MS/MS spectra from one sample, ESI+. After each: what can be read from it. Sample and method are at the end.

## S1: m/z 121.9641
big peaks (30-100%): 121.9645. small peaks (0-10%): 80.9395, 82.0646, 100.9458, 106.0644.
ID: Reads as inorganic or metal-containing ion. This scan alone may not settle the call. Observed at 625 s.

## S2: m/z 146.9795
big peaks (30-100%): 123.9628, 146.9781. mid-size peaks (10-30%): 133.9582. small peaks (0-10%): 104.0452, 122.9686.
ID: Reads as inorganic or metal-containing ion. Observed at 618 s.

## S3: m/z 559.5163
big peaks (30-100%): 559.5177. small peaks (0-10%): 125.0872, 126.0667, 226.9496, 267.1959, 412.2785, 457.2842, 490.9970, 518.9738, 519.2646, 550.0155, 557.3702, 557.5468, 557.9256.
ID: Tentative composition C34H68N2NaO2+. This ion alone may not settle the call. Observed at 630 s.

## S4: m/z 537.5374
big peaks (30-100%): 281.2946 [C18H37N2+], 282.2772 [C18H36NO+], 537.5359 [precursor]. mid-size peaks (10-30%): 147.0115, 283.2821, 299.3077, 479.3300, 489.7901. small peaks (0-10%): 190.0590, 227.1978, 300.3015, 310.3060, 369.1858, 534.5403.
ID: C34H69N2O2+; most likely C34H68N2O2 as [M+H]+. No structure assigned. This scan alone may not settle the call. Observed at 629 s.
Possible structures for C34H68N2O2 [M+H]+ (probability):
N-[2-(hexadecanoylamino)ethyl]hexadecanamide, CCCCCCCCCCCCCCCC(=O)NCCNC(=O)CCCCCCCCCCCCCCC 0.24
2-hexyl-N-[2-(2-hexyldecanoylamino)ethyl]decanamide, CCCCCCCCC(CCCCCC)C(=O)NCCNC(=O)C(CCCCCC)CCCCCCCC 0.04
none of these 0.72

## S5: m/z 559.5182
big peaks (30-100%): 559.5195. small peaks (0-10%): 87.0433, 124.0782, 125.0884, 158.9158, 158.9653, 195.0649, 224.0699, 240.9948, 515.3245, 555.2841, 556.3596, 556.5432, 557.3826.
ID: Tentative composition C34H68N2NaO2+. This ion alone may not settle the call. Observed at 627 s.

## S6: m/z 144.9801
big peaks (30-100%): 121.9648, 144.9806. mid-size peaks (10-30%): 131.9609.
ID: Reads as inorganic or metal-containing ion. Observed at 617 s.

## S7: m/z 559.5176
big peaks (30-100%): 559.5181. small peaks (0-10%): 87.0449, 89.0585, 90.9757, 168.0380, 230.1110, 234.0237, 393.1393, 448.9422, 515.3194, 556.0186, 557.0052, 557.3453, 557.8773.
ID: The ion is C34H68N2NaO2+. This ion alone may not settle the call. Observed at 629 s.

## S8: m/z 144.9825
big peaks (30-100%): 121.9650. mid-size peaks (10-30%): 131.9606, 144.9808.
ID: Reads as inorganic or metal-containing ion. Observed at 619 s.

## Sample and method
Species: Homo sapiens
MS platform: maXis impact HD
Study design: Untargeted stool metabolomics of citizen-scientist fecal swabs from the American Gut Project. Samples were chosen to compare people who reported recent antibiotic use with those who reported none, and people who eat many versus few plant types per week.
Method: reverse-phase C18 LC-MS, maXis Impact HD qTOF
Material: stool (fecal swab)
Extract: 90% ethanol-water
Dataset: American Gut Phase 1 - Metabolomics
